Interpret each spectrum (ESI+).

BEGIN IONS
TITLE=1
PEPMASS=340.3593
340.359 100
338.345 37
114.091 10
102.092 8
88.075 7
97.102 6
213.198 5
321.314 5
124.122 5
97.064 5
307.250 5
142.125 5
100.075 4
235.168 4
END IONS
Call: Best ion formula, uncertain: C22H46NO+. A better scan would help confirm this. RT 8.9 min.

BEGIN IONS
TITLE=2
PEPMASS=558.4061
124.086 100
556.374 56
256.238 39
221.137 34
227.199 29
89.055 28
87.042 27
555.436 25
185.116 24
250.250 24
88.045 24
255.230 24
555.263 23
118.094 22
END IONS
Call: Fragments with one fitting formula: 124.086 C6H10N3+. RT 9.0 min.

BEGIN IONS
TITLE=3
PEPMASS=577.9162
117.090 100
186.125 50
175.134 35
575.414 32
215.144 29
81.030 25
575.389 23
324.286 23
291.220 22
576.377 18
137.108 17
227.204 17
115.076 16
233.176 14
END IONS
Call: Fragments with one fitting formula: 137.108 C8H13N2+, 115.076 C6H11O2+. RT 9.0 min.

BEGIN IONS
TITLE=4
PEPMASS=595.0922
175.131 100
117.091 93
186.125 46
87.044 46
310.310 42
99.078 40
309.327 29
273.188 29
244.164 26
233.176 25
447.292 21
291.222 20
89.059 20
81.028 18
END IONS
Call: Formula candidates: C19H24N4O16P+ (score 0.13, explains 57%). Fragments with one fitting formula: 117.091 C6H13O2+, 89.059 C4H9O2+, 87.044 C4H7O2+. Possible markers: 89.059 (polyethylene glycol unit). RT 9.1 min.

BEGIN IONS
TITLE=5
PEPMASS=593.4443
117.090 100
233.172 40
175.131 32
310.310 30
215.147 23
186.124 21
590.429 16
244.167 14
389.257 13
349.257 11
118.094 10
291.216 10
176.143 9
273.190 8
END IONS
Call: Not annotated. RT 9.1 min.

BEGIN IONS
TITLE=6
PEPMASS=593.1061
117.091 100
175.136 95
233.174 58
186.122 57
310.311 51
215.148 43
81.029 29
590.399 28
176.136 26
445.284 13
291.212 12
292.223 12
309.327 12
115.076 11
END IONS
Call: Fragments with one fitting formula: 115.076 C6H11O2+. RT 9.1 min.

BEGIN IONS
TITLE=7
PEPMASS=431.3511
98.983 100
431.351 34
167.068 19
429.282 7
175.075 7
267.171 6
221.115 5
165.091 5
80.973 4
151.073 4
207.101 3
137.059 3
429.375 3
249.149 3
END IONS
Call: Composition C28H47O3+; not identified further. A better scan would help confirm this. Much of the strong signal is not assigned to this ion. RT 9.1 min.

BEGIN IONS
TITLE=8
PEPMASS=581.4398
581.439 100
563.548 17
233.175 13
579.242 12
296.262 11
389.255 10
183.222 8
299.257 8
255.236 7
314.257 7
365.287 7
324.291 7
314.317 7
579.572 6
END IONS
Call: Best ion formula, uncertain: C32H62NaO7+. A better scan would help confirm this. RT 9.2 min.

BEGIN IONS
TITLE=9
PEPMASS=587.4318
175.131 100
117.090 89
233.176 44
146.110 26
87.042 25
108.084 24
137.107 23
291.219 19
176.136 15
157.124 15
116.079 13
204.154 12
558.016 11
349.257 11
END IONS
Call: Best ion formula, uncertain: C36H59O6+. A better scan would help confirm this. RT 9.2 min.

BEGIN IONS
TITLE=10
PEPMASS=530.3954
430.381 100 C29H50O2+•
165.090 37 C10H13O2+
431.383 35
164.083 13 C10H12O2+•
530.390 8 C34H53NNaO2+ precursor
432.387 8
166.096 5
265.106 4
121.064 3
END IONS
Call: Best ion formula, uncertain: C34H53NNaO2+. This ion alone may not settle the call. RT 9.2 min.

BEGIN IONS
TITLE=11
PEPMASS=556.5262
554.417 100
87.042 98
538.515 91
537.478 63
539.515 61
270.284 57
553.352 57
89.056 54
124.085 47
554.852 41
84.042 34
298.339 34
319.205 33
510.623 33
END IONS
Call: Best ion formula, uncertain: C34H70NO4+. A better scan would help confirm this. Much of the strong signal is not assigned to this ion. RT 9.3 min.

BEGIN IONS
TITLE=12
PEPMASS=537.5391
537.534 100 C34H69N2O2+ precursor
282.278 92 C18H36NO+
283.286 54
299.311 39
281.299 34
198.909 29
87.044 23 C4H7O2+
100.074 17
133.088 17
372.109 14
284.270 13
101.060 12 C5H9O2+
475.307 11
371.227 11
END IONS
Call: Best ion formula, uncertain: C34H69N2O2+. A better scan would help confirm this. RT 9.3 min.
Ranked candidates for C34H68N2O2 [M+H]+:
  N-[2-(hexadecanoylamino)ethyl]hexadecanamide, CCCCCCCCCCCCCCCC(=O)NCCNC(=O)CCCCCCCCCCCCCCC, p=0.21
  2-hexyl-N-[2-(2-hexyldecanoylamino)ethyl]decanamide, CCCCCCCCC(CCCCCC)C(=O)NCCNC(=O)C(CCCCCC)CCCCCCCC, p=0.03
  other, p=0.76

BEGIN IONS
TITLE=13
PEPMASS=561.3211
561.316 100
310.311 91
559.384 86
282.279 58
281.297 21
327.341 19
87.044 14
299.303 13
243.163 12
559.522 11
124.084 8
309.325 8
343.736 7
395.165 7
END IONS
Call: Fragments with one fitting formula: 87.044 C4H7O2+. RT 9.3 min.

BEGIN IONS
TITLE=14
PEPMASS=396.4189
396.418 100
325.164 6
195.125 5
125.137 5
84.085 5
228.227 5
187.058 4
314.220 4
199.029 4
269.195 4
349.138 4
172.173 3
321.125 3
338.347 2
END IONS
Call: Best ion formula, uncertain: C26H54NO+. A better scan would help confirm this. RT 9.4 min.

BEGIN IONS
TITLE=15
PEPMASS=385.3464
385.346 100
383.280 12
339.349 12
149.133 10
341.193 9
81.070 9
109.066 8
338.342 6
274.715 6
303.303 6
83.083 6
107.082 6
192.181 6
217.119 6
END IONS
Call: Best ion formula, uncertain: C27H45O+. RT 9.4 min.

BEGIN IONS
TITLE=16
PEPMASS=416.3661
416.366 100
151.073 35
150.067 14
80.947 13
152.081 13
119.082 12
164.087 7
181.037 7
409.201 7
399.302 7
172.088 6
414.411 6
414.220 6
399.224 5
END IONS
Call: Fragments with one fitting formula: 152.081 C7H10N3O+. RT 9.4 min.

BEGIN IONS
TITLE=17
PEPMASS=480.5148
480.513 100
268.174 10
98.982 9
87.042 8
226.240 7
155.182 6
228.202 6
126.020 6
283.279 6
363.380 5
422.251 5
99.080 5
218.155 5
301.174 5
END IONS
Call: Best ion formula, uncertain: C32H66NO+. A better scan would help confirm this. RT 9.4 min.

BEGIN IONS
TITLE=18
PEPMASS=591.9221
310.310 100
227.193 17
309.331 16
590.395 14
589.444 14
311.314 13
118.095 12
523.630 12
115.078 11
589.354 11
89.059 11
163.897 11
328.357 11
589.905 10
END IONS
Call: Fragments with one fitting formula: 89.059 C4H9O2+. RT 9.5 min.

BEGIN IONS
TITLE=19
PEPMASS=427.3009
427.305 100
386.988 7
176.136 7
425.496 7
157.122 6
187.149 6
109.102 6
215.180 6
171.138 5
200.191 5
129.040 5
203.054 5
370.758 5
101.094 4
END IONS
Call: Best ion formula, uncertain: C22H44NaO6+. A better scan would help confirm this. RT 9.5 min.

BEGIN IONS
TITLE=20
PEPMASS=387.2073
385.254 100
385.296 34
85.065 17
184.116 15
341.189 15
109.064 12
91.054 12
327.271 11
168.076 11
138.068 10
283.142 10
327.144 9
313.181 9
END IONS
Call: Fragments with one fitting formula: 168.076 C7H10N3O2+, 91.054 C7H7+. RT 9.6 min.

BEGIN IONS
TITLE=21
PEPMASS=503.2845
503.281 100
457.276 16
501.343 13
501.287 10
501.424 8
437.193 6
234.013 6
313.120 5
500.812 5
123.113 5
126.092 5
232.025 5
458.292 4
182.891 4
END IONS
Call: Precursor loses CH2O2 to 457.276. Fragments with one fitting formula: 126.092 C7H12NO+. RT 9.6 min.

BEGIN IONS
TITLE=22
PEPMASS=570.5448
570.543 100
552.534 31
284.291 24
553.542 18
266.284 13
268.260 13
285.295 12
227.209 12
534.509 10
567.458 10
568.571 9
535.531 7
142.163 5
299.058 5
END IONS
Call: Likely the lipid Cer 35:0;O3 (C35H71NO4, [M+H]+). RT 9.6 min.

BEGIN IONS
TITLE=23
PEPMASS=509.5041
509.504 100 C32H65N2O2+ precursor
282.279 33 C18H36NO+
254.247 32 C16H32NO+
253.268 17
255.253 16
271.273 15 C16H35N2O+
299.307 14
281.296 12 C18H37N2+
283.285 10
300.309 7
226.220 4
506.297 4
310.308 4 C20H40NO+
507.322 4
END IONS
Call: Best ion formula, uncertain: C32H65N2O2+. A better scan would help confirm this. RT 9.7 min.
Ranked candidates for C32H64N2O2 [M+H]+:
  N-[2-(tetradecanoylamino)ethyl]hexadecanamide, CCCCCCCCCCCCCCCC(=O)NCCNC(=O)CCCCCCCCCCCCC, p=0.09
  N-[4-(tetradecanoylamino)butyl]tetradecanamide, CCCCCCCCCCCCCC(=O)NCCCCNC(=O)CCCCCCCCCCCCC, p=0.03
  other, p=0.88

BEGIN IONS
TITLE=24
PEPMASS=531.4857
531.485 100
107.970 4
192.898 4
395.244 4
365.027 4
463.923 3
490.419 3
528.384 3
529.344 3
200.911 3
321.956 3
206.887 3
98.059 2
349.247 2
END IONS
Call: Best ion formula, uncertain: C32H64N2NaO2+. This ion alone may not settle the call. RT 9.7 min.

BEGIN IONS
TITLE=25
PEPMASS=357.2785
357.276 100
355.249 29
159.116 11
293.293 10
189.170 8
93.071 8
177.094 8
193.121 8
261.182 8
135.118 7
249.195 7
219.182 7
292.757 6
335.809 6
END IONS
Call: Composition C24H37O2+; not identified further. A better scan would help confirm this. RT 9.7 min.

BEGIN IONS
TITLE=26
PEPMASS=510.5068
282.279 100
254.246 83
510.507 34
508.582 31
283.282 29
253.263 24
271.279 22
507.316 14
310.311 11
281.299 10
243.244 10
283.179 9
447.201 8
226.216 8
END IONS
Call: Best ion formula, uncertain: C32H65N2O2+. What was isolated is the M+1 isotope of that ion. RT 9.7 min.

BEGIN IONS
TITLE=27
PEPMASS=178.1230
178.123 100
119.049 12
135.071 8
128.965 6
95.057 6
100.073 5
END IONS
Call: Best ion formula, uncertain: C11H16NO+. RT 9.9 min.

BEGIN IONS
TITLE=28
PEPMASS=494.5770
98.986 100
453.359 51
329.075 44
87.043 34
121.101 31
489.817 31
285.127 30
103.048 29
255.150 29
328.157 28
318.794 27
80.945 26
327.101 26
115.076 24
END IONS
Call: Fragments with one fitting formula: 121.101 C9H13+, 115.076 C6H11O2+. RT 9.9 min.

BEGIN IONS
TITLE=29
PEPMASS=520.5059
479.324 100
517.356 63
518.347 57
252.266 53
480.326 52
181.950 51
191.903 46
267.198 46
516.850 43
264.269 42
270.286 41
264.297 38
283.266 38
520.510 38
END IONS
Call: Composition C34H66NO2+; not identified further. A better scan would help confirm this. Much of the strong signal is not assigned to this ion. RT 9.9 min.

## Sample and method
Sample origin: Homo sapiens
MS platform: maXis
Study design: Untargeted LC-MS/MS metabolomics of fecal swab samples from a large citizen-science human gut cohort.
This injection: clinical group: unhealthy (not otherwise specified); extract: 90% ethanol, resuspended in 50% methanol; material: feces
Project: AmericanGut3K dataset
